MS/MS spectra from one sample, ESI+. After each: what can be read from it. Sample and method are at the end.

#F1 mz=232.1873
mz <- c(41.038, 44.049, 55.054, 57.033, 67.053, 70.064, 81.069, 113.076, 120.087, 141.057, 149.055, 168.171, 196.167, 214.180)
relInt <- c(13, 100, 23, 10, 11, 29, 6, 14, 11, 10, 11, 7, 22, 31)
ann <- c("C3H5+", "C2H6N+", "C4H7+", "C3H5O+", "C5H7+", "C4H8N+", "C6H9+", NA, NA, NA, NA, NA, "C12H22NO+ (loss of 2 H2O)", "C12H24NO2+ (loss of H2O)")
ID: Ion formula C12H26NO3+; adduct and structure open. This scan alone may not settle the call. (p = 0.93). Eluted at 6.9 min. Collision energy 20.

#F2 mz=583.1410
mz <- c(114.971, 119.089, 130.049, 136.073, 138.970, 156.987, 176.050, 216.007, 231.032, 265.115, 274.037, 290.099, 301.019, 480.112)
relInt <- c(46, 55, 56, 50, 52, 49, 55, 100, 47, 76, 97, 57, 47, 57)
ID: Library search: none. Formula: undetermined. Eluted at 6.9 min. Collision energy 20.

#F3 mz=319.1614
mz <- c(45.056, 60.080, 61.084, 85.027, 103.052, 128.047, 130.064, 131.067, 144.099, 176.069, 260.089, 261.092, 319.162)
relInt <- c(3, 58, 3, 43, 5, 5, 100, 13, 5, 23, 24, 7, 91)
ann <- c(NA, "C3H10N+", NA, "C4H5O2+", "C8H7+", "C9H6N+", "C9H8N+", NA, NA, "C10H10NO2+", "C14H14NO4+ (loss of C3H9N)", NA, "C17H23N2O4+ (precursor)")
ID: [M+H]+ of C17H22N2O4; best candidate, uncertain: C[N+](C)(C)CC(CC(=O)[O-])OC(=O)Cc1c[nH]c2ccccc12. (p = 0.53). Eluted at 6.9 min. Collision energy 20.
Possible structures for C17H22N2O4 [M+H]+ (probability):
C[N+](C)(C)CC(CC(=O)[O-])OC(=O)Cc1c[nH]c2ccccc12 (53%)
C[N+](C)(C)CC(CC(=O)[O-])OC(=O)Cn1ccc2ccccc21 (in silico) (3%)
none of these (44%)

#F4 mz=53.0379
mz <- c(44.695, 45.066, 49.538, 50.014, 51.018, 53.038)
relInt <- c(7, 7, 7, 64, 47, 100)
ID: Ion formula C4H5+; adduct and structure open. May be an in-source fragment. Eluted at 7.0 min. Collision energy 20.

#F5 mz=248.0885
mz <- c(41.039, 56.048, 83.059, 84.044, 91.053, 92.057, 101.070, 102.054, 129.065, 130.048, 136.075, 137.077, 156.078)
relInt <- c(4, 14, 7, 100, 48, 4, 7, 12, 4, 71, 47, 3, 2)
ann <- c(NA, "C3H6N+", NA, "C4H6NO+", "C7H7+", NA, NA, "C4H8NO2+", NA, "C5H8NO3+", "C8H10NO+", NA, NA)
ID: [M+H-H2O]+ of C13H15NO5; a weak lead is N-Phenylacetylglutamic acid, O=C(O)CCC(NC(=O)Cc1ccccc1)C(=O)O or something close to it. Class: Carboxylic acids and derivatives. (p = 0.62). Eluted at 7.0 min. Collision energy 20.
Possible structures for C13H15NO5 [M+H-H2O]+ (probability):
N-Phenylacetylglutamic acid, O=C(O)CCC(NC(=O)Cc1ccccc1)C(=O)O (44%)
none of these (56%)

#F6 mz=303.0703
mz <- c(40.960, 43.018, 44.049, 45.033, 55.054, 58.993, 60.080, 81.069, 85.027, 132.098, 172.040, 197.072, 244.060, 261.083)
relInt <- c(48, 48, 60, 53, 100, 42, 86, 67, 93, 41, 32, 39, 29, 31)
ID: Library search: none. Formula: undetermined. By mass alone: 60.080 C3H10N+, 55.054 C4H7+, 45.033 C2H5O+, 44.049 C2H6N+, 43.018 C2H3O+. Eluted at 6.9 min. Collision energy 20.

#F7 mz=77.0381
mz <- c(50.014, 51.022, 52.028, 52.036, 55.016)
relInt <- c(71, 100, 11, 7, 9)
ann <- c(NA, "C4H3+ (loss of C2H2)", NA, NA, NA)
ID: Ion formula probably C6H5+. May be an in-source fragment. (p = 0.67). Eluted at 6.9 min. Collision energy 20.

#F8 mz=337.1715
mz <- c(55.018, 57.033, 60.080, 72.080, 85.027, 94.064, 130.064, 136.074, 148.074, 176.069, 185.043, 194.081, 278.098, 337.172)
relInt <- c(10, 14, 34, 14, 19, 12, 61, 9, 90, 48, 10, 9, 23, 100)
ann <- c("C3H3O+", "C3H5O+", "C3H10N+", "C4H10N+", "C4H5O2+", "C6H8N+", "C9H8N+", "C8H10NO+", "C9H10NO+", "C10H10NO2+", "C8H9O5+", "C10H12NO3+", "C14H16NO5+ (loss of C3H9N)", "C17H25N2O5+ (precursor)")
ID: Ion formula probably C17H25N2O5+. (p = 0.66). Eluted at 7.0 min. Collision energy 20.

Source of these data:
Organism: Homo sapiens
Mass spectrometer: Bruker TIMS tof MS
Material: urine
Extract: FASP filtrate
Sample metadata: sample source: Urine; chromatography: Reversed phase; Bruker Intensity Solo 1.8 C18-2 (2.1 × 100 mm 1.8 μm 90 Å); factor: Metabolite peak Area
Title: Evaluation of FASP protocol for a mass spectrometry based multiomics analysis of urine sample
